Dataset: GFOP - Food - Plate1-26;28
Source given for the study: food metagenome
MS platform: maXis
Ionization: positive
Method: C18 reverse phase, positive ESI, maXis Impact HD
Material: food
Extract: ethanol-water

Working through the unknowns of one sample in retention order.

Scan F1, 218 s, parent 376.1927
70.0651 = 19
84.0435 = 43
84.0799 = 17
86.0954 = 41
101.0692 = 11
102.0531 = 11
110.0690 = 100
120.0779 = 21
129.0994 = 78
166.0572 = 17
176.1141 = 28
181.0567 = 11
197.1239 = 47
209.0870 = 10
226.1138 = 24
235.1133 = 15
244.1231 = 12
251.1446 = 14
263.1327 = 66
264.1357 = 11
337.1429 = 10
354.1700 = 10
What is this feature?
By mass alone: 86.0954 C5H12N+, 84.0799 C5H10N+, 70.0651 C4H8N+. No confident formula. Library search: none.

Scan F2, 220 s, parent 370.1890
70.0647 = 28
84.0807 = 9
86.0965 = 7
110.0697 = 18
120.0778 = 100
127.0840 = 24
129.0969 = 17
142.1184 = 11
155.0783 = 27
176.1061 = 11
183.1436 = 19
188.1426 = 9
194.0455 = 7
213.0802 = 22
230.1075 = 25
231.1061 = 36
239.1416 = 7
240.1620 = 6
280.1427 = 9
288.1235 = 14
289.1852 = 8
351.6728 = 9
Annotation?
By mass alone: 86.0965 C5H12N+, 84.0807 C5H10N+, 70.0647 C4H8N+. No confident formula. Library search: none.

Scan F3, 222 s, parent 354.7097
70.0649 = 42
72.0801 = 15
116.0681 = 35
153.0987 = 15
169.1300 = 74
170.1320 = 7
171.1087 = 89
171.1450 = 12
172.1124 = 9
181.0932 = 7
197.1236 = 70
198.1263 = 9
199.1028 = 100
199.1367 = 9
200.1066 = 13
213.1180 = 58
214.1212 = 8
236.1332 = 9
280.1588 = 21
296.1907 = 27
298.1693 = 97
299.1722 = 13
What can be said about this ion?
By mass alone: 72.0801 C4H10N+, 70.0649 C4H8N+. No confident formula. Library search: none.

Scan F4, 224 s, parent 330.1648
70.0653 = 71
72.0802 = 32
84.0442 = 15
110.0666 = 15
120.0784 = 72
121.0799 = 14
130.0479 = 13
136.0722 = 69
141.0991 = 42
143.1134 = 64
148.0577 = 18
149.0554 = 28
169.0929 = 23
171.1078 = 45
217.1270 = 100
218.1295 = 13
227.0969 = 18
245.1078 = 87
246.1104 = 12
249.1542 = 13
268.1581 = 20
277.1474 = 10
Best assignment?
Ion formula probably C14H24N3O6+.

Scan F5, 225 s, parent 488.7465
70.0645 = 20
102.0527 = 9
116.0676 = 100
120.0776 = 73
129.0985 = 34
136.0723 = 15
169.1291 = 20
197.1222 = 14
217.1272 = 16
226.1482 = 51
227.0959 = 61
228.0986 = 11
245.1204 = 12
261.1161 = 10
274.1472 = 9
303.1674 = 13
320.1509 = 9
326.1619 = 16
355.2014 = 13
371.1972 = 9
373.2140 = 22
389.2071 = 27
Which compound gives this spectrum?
By mass alone: 70.0645 C4H8N+. No confident formula. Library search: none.

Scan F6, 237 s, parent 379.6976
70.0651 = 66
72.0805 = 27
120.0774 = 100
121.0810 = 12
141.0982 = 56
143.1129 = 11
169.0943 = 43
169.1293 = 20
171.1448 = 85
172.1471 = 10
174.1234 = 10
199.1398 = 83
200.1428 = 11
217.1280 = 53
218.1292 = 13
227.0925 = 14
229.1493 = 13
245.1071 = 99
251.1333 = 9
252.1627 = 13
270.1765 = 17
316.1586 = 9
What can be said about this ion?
By mass alone: 72.0805 C4H10N+, 70.0651 C4H8N+. No confident formula. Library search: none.

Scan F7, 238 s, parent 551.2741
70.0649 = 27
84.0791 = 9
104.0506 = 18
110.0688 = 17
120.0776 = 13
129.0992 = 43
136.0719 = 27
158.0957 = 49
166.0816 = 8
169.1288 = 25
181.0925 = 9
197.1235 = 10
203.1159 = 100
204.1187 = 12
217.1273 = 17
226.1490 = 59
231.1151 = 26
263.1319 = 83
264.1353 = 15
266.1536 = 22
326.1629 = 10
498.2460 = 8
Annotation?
By mass alone: 158.0957 C11H12N+, 70.0649 C4H8N+. No confident formula. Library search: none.

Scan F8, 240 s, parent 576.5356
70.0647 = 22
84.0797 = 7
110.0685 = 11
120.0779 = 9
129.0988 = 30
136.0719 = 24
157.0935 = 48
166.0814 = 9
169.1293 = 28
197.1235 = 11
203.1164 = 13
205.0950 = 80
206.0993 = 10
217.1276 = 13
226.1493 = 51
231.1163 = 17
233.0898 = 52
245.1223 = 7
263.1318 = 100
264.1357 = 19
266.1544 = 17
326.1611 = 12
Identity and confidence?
By mass alone: 84.0797 C5H10N+, 70.0647 C4H8N+. No confident formula. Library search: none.

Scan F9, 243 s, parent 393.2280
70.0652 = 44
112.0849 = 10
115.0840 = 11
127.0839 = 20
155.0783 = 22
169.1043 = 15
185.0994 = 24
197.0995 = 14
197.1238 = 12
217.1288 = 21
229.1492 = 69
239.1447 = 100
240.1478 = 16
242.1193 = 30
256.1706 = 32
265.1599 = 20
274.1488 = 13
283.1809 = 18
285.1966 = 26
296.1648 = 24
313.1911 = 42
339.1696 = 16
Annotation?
By mass alone: 70.0652 C4H8N+. No confident formula. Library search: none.

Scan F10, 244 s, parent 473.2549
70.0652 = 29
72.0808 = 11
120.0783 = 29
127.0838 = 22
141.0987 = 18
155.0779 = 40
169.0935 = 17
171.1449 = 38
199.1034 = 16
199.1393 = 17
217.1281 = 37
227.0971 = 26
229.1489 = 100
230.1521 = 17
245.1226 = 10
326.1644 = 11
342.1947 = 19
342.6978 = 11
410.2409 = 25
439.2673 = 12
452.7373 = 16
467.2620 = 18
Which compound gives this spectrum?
Losses from the precursor: H2S to 439.2673. By mass alone: 72.0808 C4H10N+, 70.0652 C4H8N+. No confident formula. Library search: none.

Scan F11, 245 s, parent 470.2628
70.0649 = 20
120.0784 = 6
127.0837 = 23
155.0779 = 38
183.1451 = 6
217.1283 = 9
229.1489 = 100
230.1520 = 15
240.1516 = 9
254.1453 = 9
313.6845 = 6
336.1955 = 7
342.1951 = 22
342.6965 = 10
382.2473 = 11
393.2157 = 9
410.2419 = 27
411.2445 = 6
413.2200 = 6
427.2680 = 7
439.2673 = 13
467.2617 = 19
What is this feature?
Losses from the precursor: C2H4O2 to 410.2419. By mass alone: 70.0649 C4H8N+. No confident formula. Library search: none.

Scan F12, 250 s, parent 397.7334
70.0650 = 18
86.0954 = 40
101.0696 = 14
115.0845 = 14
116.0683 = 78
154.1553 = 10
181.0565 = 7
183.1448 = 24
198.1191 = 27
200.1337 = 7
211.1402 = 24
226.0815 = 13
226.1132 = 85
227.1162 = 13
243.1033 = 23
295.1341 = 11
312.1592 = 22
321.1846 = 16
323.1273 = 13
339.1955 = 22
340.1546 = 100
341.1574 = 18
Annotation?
By mass alone: 86.0954 C5H12N+, 70.0650 C4H8N+. No confident formula. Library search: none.

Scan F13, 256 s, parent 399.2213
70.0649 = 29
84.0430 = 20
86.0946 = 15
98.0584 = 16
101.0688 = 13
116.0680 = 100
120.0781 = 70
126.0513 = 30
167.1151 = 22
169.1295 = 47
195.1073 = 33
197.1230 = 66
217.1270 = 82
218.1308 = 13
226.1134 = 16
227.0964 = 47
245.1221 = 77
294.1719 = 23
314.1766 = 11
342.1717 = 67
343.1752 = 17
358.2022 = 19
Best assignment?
By mass alone: 70.0649 C4H8N+. No confident formula. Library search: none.

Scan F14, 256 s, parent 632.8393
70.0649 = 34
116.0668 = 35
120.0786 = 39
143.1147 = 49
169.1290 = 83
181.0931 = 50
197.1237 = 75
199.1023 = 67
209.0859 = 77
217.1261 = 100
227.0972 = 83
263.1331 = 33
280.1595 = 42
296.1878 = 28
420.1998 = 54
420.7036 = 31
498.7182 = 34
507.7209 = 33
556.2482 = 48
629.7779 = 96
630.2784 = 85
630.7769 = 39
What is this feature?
By mass alone: 70.0649 C4H8N+. No confident formula. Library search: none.

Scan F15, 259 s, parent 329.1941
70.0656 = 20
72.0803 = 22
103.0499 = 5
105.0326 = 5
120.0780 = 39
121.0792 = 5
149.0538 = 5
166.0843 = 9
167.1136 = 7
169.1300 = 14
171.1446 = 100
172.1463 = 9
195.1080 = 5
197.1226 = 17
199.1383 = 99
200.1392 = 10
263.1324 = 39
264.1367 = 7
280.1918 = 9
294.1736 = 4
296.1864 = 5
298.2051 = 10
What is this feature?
By mass alone: 103.0499 C3H7N2O2+, 72.0803 C4H10N+, 70.0656 C4H8N+. No confident formula. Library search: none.
